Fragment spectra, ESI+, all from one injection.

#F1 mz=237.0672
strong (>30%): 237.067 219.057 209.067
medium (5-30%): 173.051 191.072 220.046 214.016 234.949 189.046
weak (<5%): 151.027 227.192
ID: Best ion formula, uncertain: C14H9N2O2+. A better scan would help confirm this. Retention 0.8 min.

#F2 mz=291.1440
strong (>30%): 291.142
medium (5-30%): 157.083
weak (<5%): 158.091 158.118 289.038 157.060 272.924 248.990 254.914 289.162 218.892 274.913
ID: Best ion formula, uncertain: C11H24NaO7+. This ion alone may not settle the call. (p = 0.58). Retention 0.8 min.
Fragment ions: 291.142: precursor; 157.083: C6H14NaO3+ (loss of C5H10O4)

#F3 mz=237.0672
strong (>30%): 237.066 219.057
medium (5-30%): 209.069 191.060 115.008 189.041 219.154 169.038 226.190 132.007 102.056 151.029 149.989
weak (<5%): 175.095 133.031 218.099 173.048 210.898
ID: C14H9N2O2+; most likely C14H8N2O2 as [M+H]+. No structure assigned. A better scan would help confirm this. (p = 0.83). Retention 0.9 min.
Fragment ions: 237.066: precursor; 209.069: C13H9N2O+ (loss of CO); 191.060: C13H7N2+ (loss of CH2O2)
Chance of each structure for C14H8N2O2 [M+H]+: O=c1[nH]c2cc3c4c(cccc4c2[nH]c1=O)C=C3, p=0.22; O=c1ccc2nc(O)cc3c4ccccc4n1c23, p=0.09; O=c1cccc(C#CC#Cc2cccc(=O)[nH]2)[nH]1, p=0.07; none of these, p=0.62

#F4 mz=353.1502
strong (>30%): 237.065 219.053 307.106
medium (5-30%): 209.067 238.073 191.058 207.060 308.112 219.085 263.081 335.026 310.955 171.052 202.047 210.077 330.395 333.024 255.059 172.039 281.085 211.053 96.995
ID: C20H21N2O4+; most likely C20H20N2O4 as [M+H]+. No structure assigned. A better scan would help confirm this. (p = 0.71). Retention 0.9 min.
Fragment ions: 307.106: C18H15N2O3+ (loss of C2H6O); 263.081: C16H11N2O2+ (loss of C4H10O2); 237.065: C14H9N2O2+ (loss of C6H12O2); 210.077: C10H12NO4+ (loss of C10H9N); 172.039: C10H6NO2+ (loss of C10H15NO2)

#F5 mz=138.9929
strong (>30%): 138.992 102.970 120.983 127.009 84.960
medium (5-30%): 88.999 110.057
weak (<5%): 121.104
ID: Likely calcium adduct ion: CaCH7O5+. (p = 0.79). Retention 0.9 min.

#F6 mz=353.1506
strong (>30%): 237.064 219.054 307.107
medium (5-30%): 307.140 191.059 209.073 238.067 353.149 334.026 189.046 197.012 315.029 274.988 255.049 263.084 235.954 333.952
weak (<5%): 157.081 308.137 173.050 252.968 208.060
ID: Best ion formula, uncertain: C20H21N2O4+. (p = 0.71). Retention 0.9 min.
Fragment ions: 353.149: precursor; 307.107: C18H15N2O3+ (loss of C2H6O); 263.084: C16H11N2O2+ (loss of C4H10O2); 237.064: C14H9N2O2+ (loss of C6H12O2); 209.073: C13H9N2O+ (loss of C7H12O3); 208.060: C10H10NO4+ (loss of C10H11N); 191.059: C13H7N2+ (loss of C7H14O4)

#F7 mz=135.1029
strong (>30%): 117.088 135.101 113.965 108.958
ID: The ion is C6H15O3+. A better scan would help confirm this. Retention 0.9 min.

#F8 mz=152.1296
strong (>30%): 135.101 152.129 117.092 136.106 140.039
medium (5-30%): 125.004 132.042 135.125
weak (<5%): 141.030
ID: C6H18NO3+; most likely C6H14O3 as [M+NH4]+. No structure assigned. A better scan would help confirm this. (p = 0.88). Retention 1.0 min.
Fragment ions: 152.129: precursor; 135.101: C6H15O3+ (loss of NH3); 117.092: C6H13O2+ (loss of H2O + NH3)
Chance of each structure for C6H14O3 [M+NH4]+: 2-(2-Ethoxyethoxy)ethanol, CCOCCOCCO, p=0.32; Diglyme, COCCOCCOC, p=0.03; none of these, p=0.65

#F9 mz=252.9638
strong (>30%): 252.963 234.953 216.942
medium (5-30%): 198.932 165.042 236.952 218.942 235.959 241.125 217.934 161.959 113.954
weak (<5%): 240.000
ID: Reads as inorganic or metal-containing ion. (p = 0.80). Retention 1.0 min.

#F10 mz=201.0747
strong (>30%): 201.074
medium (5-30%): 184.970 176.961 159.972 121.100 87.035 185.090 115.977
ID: Reads as inorganic or metal-containing ion. A better scan would help confirm this. (p = 0.78). Retention 1.0 min.

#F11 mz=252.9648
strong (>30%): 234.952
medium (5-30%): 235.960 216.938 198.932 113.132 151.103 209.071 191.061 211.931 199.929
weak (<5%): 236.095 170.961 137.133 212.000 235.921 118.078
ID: Reads as inorganic or metal-containing ion. (p = 0.80). Retention 1.0 min.

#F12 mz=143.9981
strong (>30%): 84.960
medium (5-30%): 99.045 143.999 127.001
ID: Reads as inorganic or metal-containing ion. A better scan would help confirm this. (p = 0.77). Retention 1.0 min.

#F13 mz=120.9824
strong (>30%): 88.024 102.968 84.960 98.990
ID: Reads as inorganic or metal-containing ion. A better scan would help confirm this. (p = 0.78). Retention 1.0 min.

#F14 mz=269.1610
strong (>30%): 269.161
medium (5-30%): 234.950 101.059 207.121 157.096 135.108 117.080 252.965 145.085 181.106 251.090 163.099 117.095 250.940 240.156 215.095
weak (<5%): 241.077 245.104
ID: Best ion formula, uncertain: C11H25O7+. This ion alone may not settle the call. Retention 1.0 min.

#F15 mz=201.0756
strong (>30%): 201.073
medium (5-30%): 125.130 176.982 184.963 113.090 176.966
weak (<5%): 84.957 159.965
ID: Reads as inorganic or metal-containing ion. A better scan would help confirm this. (p = 0.68). Retention 1.0 min.

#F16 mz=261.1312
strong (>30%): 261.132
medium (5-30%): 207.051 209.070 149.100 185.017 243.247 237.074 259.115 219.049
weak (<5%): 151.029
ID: Best ion formula, uncertain: C10H22NaO6+. This ion alone may not settle the call. Retention 1.0 min.

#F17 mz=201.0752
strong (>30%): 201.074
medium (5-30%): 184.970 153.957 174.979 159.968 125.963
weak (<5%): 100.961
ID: Reads as inorganic or metal-containing ion. A better scan would help confirm this. (p = 0.75). Retention 1.0 min.

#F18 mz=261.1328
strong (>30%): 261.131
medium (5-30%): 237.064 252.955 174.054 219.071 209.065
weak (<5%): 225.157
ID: Best ion formula, uncertain: C10H22NaO6+. This ion alone may not settle the call. Retention 1.0 min.

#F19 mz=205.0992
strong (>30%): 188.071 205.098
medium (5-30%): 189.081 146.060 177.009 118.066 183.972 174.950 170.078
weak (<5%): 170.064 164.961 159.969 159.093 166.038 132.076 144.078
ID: [M+H]+ of C11H12N2O2, probably Tryptophan, NC(Cc1c[nH]c2ccccc12)C(=O)O. A better scan would help confirm this. (p = 0.71). Retention 1.1 min.
Fragment ions: 205.098: precursor; 188.071: C11H10NO2+ (loss of NH3); 146.060: C9H8NO+ (loss of C2H5NO); 118.066: C8H8N+ (loss of C3H5NO2)
Chance of each structure for C11H12N2O2 [M+H]+: Tryptophan, NC(Cc1c[nH]c2ccccc12)C(=O)O, p=0.71; none of these, p=0.29

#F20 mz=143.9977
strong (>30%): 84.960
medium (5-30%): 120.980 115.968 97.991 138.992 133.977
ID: Reads as inorganic or metal-containing ion. A better scan would help confirm this. (p = 0.74). Retention 1.1 min.

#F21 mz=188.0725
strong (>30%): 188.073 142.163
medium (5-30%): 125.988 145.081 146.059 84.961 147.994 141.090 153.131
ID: Best ion formula, uncertain: C11H10NO2+. A better scan would help confirm this. Retention 1.1 min.

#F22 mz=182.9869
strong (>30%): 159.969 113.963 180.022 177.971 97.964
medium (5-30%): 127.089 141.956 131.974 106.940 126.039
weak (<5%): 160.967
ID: Reads as inorganic or metal-containing ion. (p = 0.80). Retention 1.1 min.

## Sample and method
Source: Homo sapiens
MS platform: maXis
Material: facial skin swab
Method: C18 reverse phase, ESI positive, maXis
Clinical group: healthy
Extract: ethanol-water 1:1
Study: Shiseido skin samples
MassIVE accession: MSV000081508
